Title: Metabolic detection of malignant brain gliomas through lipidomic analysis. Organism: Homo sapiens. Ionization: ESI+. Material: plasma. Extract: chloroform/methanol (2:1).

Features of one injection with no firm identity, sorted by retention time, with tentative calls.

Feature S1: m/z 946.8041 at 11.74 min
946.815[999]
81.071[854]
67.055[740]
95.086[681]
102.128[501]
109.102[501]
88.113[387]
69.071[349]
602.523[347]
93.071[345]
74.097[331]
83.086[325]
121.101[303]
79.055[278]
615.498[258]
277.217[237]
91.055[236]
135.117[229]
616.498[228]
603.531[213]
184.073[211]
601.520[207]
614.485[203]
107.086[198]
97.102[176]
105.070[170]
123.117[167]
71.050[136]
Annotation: Small ions: 135.117 C10H15+, 123.117 C9H15+, 121.101 C9H13+, 109.102 C8H13+, 107.086 C8H11+, 105.070 C8H9+, 102.128 C6H16N+, 97.102 C7H13+, 95.086 C7H11+, 93.071 C7H9+, 91.055 C7H7+, 88.113 C5H14N+, 83.086 C6H11+, 81.071 C6H9+, 79.055 C6H7+, 74.097 C4H12N+, 71.050 C4H7O+, 69.071 C5H9+, 67.055 C5H7+. Commonly read as 91.055 (benzyl or tropylium), though other structures fit.

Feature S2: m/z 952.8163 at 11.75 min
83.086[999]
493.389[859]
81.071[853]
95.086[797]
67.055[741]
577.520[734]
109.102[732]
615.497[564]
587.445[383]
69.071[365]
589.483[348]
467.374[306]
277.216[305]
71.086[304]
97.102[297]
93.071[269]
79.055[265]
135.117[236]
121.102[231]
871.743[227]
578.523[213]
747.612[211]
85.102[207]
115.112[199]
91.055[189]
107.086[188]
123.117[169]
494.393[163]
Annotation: Small ions: 135.117 C10H15+, 123.117 C9H15+, 121.102 C9H13+, 109.102 C8H13+, 107.086 C8H11+, 97.102 C7H13+, 95.086 C7H11+, 93.071 C7H9+, 91.055 C7H7+, 85.102 C6H13+, 83.086 C6H11+, 81.071 C6H9+, 79.055 C6H7+, 71.086 C5H11+, 69.071 C5H9+, 67.055 C5H7+. Commonly read as 91.055 (benzyl or tropylium), though other structures fit.

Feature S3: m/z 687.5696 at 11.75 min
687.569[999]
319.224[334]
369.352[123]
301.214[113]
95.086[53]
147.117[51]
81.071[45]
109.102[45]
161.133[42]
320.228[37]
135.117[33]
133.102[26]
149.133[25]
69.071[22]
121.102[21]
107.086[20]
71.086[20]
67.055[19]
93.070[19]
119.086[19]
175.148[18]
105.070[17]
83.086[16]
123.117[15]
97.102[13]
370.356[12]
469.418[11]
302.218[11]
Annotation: Tentative composition C45H76NaO3+.
Peak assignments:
  67.055 = C5H7+
  69.071 = C5H9+
  71.086 = C5H11+
  81.071 = C6H9+
  83.086 = C6H11+
  93.070 = C7H9+
  95.086 = C7H11+
  105.070 = C8H9+
  107.086 = C8H11+
  109.102 = C8H13+
  119.086 = C9H11+
  121.102 = C9H13+
  123.117 = C9H15+
  133.102 = C10H13+
  135.117 = C10H15+
  147.117 = C11H15+
  149.133 = C11H17+
  161.133 = C12H17+
  175.148 = C13H19+
  301.214 = C18H30NaO2+
  319.224 = C18H32NaO3+
  687.569 = C45H76NaO3+ precursor

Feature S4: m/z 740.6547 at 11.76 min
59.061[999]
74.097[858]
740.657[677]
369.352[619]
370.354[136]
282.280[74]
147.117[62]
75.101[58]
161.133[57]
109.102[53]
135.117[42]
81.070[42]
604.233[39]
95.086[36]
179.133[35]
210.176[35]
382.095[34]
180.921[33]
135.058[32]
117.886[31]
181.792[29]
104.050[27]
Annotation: Tentative composition C48H86NO4+. A better scan would help confirm this.
Peak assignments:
  81.070 = C6H9+
  109.102 = C8H13+
  135.117 = C10H15+
  147.117 = C11H15+
  161.133 = C12H17+
  282.280 = C18H36NO+
  369.352 = C27H45+
  740.657 = C48H86NO4+ precursor

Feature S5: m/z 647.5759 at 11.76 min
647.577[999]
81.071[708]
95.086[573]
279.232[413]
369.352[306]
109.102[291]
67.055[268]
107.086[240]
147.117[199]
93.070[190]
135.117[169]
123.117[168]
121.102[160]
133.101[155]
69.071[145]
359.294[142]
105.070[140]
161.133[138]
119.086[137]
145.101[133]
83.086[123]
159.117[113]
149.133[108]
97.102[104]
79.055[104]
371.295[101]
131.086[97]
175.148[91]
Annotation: Tentatively the lipid CE 18:3 (C45H74O2, [M+H]+).
Peak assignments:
  67.055 = C5H7+
  69.071 = C5H9+
  79.055 = C6H7+
  81.071 = C6H9+
  83.086 = C6H11+
  93.070 = C7H9+
  95.086 = C7H11+
  97.102 = C7H13+
  105.070 = C8H9+
  107.086 = C8H11+
  109.102 = C8H13+
  119.086 = C9H11+
  121.102 = C9H13+
  123.117 = C9H15+
  131.086 = C10H11+
  133.101 = C10H13+
  135.117 = C10H15+
  145.101 = C11H13+
  147.117 = C11H15+
  149.133 = C11H17+
  159.117 = C12H15+
  161.133 = C12H17+
  175.148 = C13H19+
  279.232 = C18H31O2+
  359.294 = C24H39O2+
  369.352 = C27H45+
  371.295 = C25H39O2+
  647.577 = C45H75O2+ precursor

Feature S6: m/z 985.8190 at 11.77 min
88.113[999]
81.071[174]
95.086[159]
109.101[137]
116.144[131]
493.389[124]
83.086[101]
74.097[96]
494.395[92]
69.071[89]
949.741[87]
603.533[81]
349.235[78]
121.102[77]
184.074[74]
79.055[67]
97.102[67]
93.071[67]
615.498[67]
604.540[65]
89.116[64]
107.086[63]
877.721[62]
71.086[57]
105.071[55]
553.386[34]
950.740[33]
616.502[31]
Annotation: Tentative composition C60H109N2O8+. Another ion of the same compound would help confirm this.
Peak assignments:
  69.071 = C5H9+
  71.086 = C5H11+
  74.097 = C4H12N+
  79.055 = C6H7+
  81.071 = C6H9+
  83.086 = C6H11+
  88.113 = C5H14N+
  93.071 = C7H9+
  95.086 = C7H11+
  97.102 = C7H13+
  105.071 = C8H9+
  107.086 = C8H11+
  109.101 = C8H13+
  116.144 = C7H18N+
  121.102 = C9H13+
  349.235 = C16H33N2O6+
  603.533 = C34H71N2O6+

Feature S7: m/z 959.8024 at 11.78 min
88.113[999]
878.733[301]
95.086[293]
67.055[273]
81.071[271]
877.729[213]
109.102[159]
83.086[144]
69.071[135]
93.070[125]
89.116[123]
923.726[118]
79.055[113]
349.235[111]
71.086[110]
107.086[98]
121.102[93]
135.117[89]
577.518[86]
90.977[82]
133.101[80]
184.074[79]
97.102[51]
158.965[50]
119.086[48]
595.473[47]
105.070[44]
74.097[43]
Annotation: Tentative composition C58H107N2O8+. Another ion of the same compound would help confirm this.
Peak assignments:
  67.055 = C5H7+
  69.071 = C5H9+
  71.086 = C5H11+
  74.097 = C4H12N+
  79.055 = C6H7+
  81.071 = C6H9+
  83.086 = C6H11+
  88.113 = C5H14N+
  93.070 = C7H9+
  95.086 = C7H11+
  97.102 = C7H13+
  105.070 = C8H9+
  107.086 = C8H11+
  109.102 = C8H13+
  119.086 = C9H11+
  121.102 = C9H13+
  133.101 = C10H13+
  135.117 = C10H15+
  349.235 = C16H33N2O6+
  577.518 = C32H69N2O6+
  595.473 = C34H63N2O6+
  878.733 = C52H98N2O8+•

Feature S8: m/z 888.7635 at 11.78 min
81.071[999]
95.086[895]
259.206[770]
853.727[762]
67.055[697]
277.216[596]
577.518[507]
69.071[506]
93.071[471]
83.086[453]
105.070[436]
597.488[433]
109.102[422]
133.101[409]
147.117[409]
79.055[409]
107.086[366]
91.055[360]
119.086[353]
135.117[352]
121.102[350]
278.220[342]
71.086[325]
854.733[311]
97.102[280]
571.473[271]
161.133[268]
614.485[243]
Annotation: Tentative composition C55H102NO7+.
Peak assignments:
  67.055 = C5H7+
  69.071 = C5H9+
  71.086 = C5H11+
  79.055 = C6H7+
  81.071 = C6H9+
  83.086 = C6H11+
  91.055 = C7H7+
  93.071 = C7H9+
  95.086 = C7H11+
  97.102 = C7H13+
  105.070 = C8H9+
  107.086 = C8H11+
  109.102 = C8H13+
  119.086 = C9H11+
  121.102 = C9H13+
  133.101 = C10H13+
  135.117 = C10H15+
  147.117 = C11H15+
  161.133 = C12H17+
  259.206 = C18H27O+
  277.216 = C18H29O2+
  571.473 = C37H63O4+
  577.518 = C37H69O4+
  853.727 = C55H97O6+

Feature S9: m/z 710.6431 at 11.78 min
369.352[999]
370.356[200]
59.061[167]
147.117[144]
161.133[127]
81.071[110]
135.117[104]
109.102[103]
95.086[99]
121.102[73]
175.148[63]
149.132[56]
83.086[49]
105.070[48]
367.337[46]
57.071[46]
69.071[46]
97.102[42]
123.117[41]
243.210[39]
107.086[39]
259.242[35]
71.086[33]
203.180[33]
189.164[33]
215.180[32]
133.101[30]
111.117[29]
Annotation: Tentatively the lipid CE 20:2;O (C47H80O3, [M+NH4]+).
Peak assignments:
  57.071 = C4H9+
  69.071 = C5H9+
  81.071 = C6H9+
  83.086 = C6H11+
  95.086 = C7H11+
  97.102 = C7H13+
  105.070 = C8H9+
  109.102 = C8H13+
  121.102 = C9H13+
  123.117 = C9H15+
  135.117 = C10H15+
  147.117 = C11H15+
  149.132 = C11H17+
  161.133 = C12H17+
  175.148 = C13H19+
  367.337 = C27H43+
  369.352 = C27H45+

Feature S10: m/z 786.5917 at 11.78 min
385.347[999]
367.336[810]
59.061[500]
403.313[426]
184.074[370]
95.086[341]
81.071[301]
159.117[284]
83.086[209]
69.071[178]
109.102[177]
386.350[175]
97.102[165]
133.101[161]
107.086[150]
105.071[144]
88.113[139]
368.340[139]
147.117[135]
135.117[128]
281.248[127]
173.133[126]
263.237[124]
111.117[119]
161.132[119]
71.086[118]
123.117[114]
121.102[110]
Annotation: Small ions: 173.133 C13H17+, 161.132 C12H17+, 159.117 C12H15+, 147.117 C11H15+, 135.117 C10H15+, 133.101 C10H13+, 123.117 C9H15+, 121.102 C9H13+, 111.117 C8H15+, 109.102 C8H13+, 107.086 C8H11+, 105.071 C8H9+, 97.102 C7H13+, 95.086 C7H11+, 88.113 C5H14N+, 83.086 C6H11+, 81.071 C6H9+, 71.086 C5H11+, 69.071 C5H9+, 59.061 C2H7N2+.

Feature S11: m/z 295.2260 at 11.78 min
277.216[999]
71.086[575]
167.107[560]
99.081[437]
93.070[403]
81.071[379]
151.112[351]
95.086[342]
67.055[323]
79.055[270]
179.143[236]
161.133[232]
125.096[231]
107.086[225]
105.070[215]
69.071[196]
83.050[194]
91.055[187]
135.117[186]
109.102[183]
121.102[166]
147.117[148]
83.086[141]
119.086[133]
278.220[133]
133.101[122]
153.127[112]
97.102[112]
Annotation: C18H31O3+; most likely C18H30O3 as [M+H]+. No structure assigned.
Peak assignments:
  67.055 = C5H7+
  69.071 = C5H9+
  71.086 = C5H11+
  79.055 = C6H7+
  81.071 = C6H9+
  83.050 = C5H7O+
  83.086 = C6H11+
  91.055 = C7H7+
  93.070 = C7H9+
  95.086 = C7H11+
  97.102 = C7H13+
  99.081 = C6H11O+
  105.070 = C8H9+
  107.086 = C8H11+
  109.102 = C8H13+
  119.086 = C9H11+
  121.102 = C9H13+
  125.096 = C8H13O+
  133.101 = C10H13+
  135.117 = C10H15+
  147.117 = C11H15+
  151.112 = C10H15O+
  153.127 = C10H17O+
  161.133 = C12H17+
  167.107 = C10H15O2+
  179.143 = C12H19O+
  277.216 = C18H29O2+

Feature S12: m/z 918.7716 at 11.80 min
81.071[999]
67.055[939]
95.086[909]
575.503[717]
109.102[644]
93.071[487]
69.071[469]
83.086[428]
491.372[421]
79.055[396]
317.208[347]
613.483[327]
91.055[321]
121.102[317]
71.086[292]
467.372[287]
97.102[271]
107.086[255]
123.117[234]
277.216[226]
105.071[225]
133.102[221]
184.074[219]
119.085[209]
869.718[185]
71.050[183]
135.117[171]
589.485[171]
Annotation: Tentative composition C56H104NO8+.
Peak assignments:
  67.055 = C5H7+
  69.071 = C5H9+
  71.050 = C4H7O+
  71.086 = C5H11+
  79.055 = C6H7+
  81.071 = C6H9+
  83.086 = C6H11+
  91.055 = C7H7+
  93.071 = C7H9+
  95.086 = C7H11+
  97.102 = C7H13+
  105.071 = C8H9+
  107.086 = C8H11+
  109.102 = C8H13+
  119.085 = C9H11+
  121.102 = C9H13+
  123.117 = C9H15+
  133.102 = C10H13+
  135.117 = C10H15+
  277.216 = C18H29O2+
  467.372 = C28H51O5+
  575.503 = C37H67O4+
  589.485 = C37H65O5+

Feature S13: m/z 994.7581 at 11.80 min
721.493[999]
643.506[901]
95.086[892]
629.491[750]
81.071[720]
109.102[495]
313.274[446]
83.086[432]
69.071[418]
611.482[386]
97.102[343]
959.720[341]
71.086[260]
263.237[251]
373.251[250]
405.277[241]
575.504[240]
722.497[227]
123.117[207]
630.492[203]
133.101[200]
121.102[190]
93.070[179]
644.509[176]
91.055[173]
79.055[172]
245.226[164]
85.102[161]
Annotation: Small ions: 133.101 C10H13+, 123.117 C9H15+, 121.102 C9H13+, 109.102 C8H13+, 97.102 C7H13+, 95.086 C7H11+, 93.070 C7H9+, 91.055 C7H7+, 85.102 C6H13+, 83.086 C6H11+, 81.071 C6H9+, 79.055 C6H7+, 71.086 C5H11+, 69.071 C5H9+. Commonly read as 91.055 (benzyl or tropylium), though other structures fit.

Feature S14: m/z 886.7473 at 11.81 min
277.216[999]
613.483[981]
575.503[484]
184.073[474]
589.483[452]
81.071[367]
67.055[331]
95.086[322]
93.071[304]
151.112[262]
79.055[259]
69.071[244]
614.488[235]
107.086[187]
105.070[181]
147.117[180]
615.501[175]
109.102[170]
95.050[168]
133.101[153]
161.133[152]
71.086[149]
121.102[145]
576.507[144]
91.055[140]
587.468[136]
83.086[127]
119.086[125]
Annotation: Small ions: 161.133 C12H17+, 147.117 C11H15+, 133.101 C10H13+, 121.102 C9H13+, 119.086 C9H11+, 109.102 C8H13+, 107.086 C8H11+, 105.070 C8H9+, 95.086 C7H11+, 95.050 C6H7O+, 93.071 C7H9+, 91.055 C7H7+, 83.086 C6H11+, 81.071 C6H9+, 79.055 C6H7+, 71.086 C5H11+, 69.071 C5H9+, 67.055 C5H7+.

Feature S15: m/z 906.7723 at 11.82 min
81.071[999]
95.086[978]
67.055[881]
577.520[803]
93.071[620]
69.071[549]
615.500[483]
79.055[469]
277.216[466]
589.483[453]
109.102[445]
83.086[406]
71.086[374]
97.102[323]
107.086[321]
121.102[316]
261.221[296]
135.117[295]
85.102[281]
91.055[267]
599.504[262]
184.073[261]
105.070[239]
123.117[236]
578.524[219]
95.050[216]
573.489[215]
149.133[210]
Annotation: Tentative composition C55H104NO8+.
Peak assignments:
  67.055 = C5H7+
  69.071 = C5H9+
  71.086 = C5H11+
  79.055 = C6H7+
  81.071 = C6H9+
  83.086 = C6H11+
  85.102 = C6H13+
  91.055 = C7H7+
  93.071 = C7H9+
  95.050 = C6H7O+
  95.086 = C7H11+
  97.102 = C7H13+
  105.070 = C8H9+
  107.086 = C8H11+
  109.102 = C8H13+
  121.102 = C9H13+
  123.117 = C9H15+
  135.117 = C10H15+
  149.133 = C11H17+
  261.221 = C18H29O+
  277.216 = C18H29O2+
  573.489 = C37H65O4+
  577.520 = C37H69O4+
  589.483 = C37H65O5+
